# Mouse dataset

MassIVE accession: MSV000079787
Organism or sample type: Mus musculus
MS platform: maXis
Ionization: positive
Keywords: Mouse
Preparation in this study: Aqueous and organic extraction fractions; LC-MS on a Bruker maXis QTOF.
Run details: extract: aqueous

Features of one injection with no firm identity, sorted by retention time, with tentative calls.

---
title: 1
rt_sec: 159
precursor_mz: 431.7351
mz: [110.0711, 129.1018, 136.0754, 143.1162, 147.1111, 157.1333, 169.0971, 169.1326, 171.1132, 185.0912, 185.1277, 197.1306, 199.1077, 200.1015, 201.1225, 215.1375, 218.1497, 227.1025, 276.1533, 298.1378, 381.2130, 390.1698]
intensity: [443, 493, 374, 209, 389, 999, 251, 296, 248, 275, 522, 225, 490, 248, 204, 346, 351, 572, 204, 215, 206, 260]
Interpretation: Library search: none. No formula scored well.

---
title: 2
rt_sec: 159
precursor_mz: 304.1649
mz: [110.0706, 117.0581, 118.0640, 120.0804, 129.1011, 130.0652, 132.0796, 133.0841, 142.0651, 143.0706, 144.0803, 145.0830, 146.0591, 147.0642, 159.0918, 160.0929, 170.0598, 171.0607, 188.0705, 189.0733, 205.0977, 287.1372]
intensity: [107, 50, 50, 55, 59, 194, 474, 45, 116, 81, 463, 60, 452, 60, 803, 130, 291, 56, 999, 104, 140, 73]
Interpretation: [M+H]+ of C16H21N3O3; a weak lead is Val-trp, CC(C)C(N)C(=O)NC(Cc1c[nH]c2ccccc12)C(=O)O or something close to it. Class: Carboxylic acids and derivatives.
Peak formulas, by exact mass: m/z 287.1372 C16H19N2O3+ (NH3 lost) | m/z 205.0977 C11H13N2O2+ (C5H9NO lost) | m/z 188.0705 C11H10NO2+ | m/z 170.0598 C11H8NO+ | m/z 159.0918 C10H11N2+ | m/z 146.0591 C9H8NO+ | m/z 144.0803 C10H10N+ | m/z 143.0706 C7H11O3+ | m/z 142.0651 C10H8N+ | m/z 132.0796 C9H10N+ | m/z 130.0652 C9H8N+ | m/z 118.0640 C8H8N+ | m/z 110.0706 C5H8N3+
Structure candidates for C16H21N3O3 [M+H]+, most likely first: Val-trp, CC(C)C(N)C(=O)NC(Cc1c[nH]c2ccccc12)C(=O)O, p=0.60 | 2-(2-aminopentanoylamino)-3-(1H-indol-3-yl)propanoic acid, CCCC(N)C(=O)NC(Cc1c[nH]c2ccccc12)C(=O)O, p=0.07 | tryptophylvaline, CC(C)C(NC(=O)C(N)Cc1c[nH]c2ccccc12)C(=O)O, p=0.04 | not listed, p=0.29

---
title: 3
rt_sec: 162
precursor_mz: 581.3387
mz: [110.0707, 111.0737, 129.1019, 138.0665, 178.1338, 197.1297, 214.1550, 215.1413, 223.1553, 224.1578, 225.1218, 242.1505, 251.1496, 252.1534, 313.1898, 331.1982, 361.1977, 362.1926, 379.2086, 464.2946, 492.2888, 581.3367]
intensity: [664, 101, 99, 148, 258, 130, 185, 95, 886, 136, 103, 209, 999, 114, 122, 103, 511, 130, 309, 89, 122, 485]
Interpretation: Ion C26H45N8O7+, likely [M+H]+ of C26H44N8O7; structure open. Class: Polypeptides.
Peak formulas, by exact mass: m/z 581.3367 precursor | m/z 492.2888 C23H38N7O5+ (C3H7NO2 lost) | m/z 313.1898 C19H25N2O2+ | m/z 223.1553 C11H19N4O+ | m/z 214.1550 C10H20N3O2+ | m/z 178.1338 C10H16N3+ | m/z 138.0665 C6H8N3O+ | m/z 110.0707 C5H8N3+
Structure candidates for C26H44N8O7 [M+H]+, most likely first: CC(C)CC(NC(=O)C(N)Cc1cnc[nH]1)C(=O)NC(CCC(N)=O)C(=O)NC(CC(C)C)C(=O)NC(C)C(=O)O (in silico), p=0.08 | CC(C)CC(N)C(=O)NC(Cc1cnc[nH]1)C(=O)NC(CCC(N)=O)C(=O)NC(CC(C)C)C(=O)NC(C)C(=O)O (in silico), p=0.04 | not listed, p=0.88

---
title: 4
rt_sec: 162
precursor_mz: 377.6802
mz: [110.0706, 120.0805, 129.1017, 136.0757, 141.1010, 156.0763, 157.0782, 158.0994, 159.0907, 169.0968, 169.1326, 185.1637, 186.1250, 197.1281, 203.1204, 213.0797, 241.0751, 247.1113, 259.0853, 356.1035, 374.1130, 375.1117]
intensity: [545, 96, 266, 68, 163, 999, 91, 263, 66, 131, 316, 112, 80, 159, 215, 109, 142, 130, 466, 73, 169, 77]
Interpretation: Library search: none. No formula scored well. Low-mass fragments fit 159.0907 C10H11N2+, 136.0757 C8H10NO+, 110.0706 C5H8N3+.

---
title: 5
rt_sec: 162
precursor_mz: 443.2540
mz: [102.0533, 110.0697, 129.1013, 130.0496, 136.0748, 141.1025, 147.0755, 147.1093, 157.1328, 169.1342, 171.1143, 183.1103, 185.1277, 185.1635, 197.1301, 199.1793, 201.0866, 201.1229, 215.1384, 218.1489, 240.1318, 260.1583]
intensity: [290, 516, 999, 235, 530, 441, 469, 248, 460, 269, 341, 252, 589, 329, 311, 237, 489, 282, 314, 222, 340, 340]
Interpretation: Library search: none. No formula scored well. Low-mass fragments fit 169.1342 C9H17N2O+, 147.0755 C5H11N2O3+, 141.1025 C7H13N2O+, 130.0496 C5H8NO3+.

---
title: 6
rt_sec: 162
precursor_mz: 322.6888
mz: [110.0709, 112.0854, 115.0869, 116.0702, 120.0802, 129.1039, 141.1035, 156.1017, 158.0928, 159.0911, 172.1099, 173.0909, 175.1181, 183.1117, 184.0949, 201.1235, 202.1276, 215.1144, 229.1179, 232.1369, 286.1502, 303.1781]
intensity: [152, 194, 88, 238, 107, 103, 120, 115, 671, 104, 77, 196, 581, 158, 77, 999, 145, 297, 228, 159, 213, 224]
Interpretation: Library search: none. No formula scored well. Low-mass fragments fit 116.0702 C5H10NO2+, 115.0869 C5H11N2O+.

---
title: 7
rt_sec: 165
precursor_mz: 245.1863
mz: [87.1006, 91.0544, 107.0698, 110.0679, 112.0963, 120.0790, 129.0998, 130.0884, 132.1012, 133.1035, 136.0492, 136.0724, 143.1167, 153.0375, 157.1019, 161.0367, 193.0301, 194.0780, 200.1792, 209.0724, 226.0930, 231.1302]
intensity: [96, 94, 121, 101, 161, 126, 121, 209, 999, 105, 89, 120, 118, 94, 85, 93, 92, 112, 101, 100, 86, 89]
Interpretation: Tentative composition C12H25N2O3+. Class: Carboxylic acids and derivatives.
Peak formulas, by exact mass: m/z 143.1167 C7H15N2O+ | m/z 132.1012 C6H14NO2+ | m/z 107.0698 C4H11O3+ | m/z 91.0544 C7H7+

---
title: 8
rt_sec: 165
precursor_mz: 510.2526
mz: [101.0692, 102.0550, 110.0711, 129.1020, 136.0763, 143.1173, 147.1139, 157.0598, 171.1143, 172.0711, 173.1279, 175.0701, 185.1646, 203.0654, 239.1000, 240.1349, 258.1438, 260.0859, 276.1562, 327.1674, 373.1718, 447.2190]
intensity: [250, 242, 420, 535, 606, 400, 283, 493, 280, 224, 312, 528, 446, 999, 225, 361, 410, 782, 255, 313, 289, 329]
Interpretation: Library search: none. No formula scored well. Low-mass fragments fit 157.0598 C6H9N2O3+, 136.0763 C8H10NO+, 102.0550 C4H8NO2+.

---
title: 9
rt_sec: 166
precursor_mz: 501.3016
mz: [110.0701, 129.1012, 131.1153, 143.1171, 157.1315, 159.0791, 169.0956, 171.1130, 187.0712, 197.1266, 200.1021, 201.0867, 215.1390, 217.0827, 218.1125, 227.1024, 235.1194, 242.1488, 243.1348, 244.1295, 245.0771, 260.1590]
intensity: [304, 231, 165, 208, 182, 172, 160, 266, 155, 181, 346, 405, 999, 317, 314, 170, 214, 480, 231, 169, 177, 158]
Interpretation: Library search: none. No formula scored well.

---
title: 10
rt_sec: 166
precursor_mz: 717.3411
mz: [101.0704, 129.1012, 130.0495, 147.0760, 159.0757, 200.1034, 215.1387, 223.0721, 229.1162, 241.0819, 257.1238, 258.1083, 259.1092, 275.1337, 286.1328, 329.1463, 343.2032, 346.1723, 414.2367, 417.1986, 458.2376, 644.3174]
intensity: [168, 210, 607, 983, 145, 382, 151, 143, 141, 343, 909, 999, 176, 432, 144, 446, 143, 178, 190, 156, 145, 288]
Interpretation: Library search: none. No formula scored well. Low-mass fragments fit 159.0757 C6H11N2O3+, 147.0760 C5H11N2O3+, 130.0495 C5H8NO3+, 101.0704 C4H9N2O+.

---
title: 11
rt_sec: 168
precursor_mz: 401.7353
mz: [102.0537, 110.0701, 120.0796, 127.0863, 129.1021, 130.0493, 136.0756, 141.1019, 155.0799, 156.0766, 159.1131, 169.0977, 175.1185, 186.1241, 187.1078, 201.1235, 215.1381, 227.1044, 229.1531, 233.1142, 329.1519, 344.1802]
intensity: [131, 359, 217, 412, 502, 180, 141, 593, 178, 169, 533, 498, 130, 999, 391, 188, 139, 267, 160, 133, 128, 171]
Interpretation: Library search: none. No formula scored well. Low-mass fragments fit 130.0493 C5H8NO3+, 102.0537 C4H8NO2+.

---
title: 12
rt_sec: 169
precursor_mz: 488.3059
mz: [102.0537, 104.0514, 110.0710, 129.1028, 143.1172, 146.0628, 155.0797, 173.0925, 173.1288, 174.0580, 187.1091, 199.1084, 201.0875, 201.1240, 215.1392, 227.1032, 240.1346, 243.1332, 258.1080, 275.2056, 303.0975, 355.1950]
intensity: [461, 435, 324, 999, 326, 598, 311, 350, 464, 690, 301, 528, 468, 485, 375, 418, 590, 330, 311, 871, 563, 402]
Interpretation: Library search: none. No formula scored well.

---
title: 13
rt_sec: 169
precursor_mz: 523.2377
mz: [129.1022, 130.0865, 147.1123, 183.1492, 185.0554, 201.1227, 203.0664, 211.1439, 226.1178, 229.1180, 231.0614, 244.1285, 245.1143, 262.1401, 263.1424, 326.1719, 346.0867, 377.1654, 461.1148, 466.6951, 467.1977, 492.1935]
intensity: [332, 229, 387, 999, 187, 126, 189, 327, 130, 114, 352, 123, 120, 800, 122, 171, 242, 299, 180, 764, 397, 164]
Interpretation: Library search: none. No formula scored well. Precursor loses CH5N to 492.1935. Low-mass fragments fit 147.1123 C6H15N2O2+, 130.0865 C6H12NO2+.

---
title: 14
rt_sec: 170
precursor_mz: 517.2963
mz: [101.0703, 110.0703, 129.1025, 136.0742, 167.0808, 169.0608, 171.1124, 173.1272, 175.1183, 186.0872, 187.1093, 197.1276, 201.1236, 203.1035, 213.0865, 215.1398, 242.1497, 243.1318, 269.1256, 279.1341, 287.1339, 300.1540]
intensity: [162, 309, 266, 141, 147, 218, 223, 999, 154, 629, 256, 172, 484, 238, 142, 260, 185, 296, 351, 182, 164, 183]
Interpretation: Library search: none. No formula scored well. Low-mass fragments fit 110.0703 C5H8N3+, 101.0703 C4H9N2O+.

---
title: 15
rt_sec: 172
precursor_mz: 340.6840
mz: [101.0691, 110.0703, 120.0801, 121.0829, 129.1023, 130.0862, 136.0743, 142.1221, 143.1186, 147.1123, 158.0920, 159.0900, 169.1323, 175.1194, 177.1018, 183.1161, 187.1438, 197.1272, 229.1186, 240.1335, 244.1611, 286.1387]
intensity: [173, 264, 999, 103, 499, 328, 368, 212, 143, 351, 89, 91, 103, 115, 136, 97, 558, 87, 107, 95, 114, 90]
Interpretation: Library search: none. No formula scored well. Low-mass fragments fit 130.0862 C6H12NO2+, 110.0703 C5H8N3+.
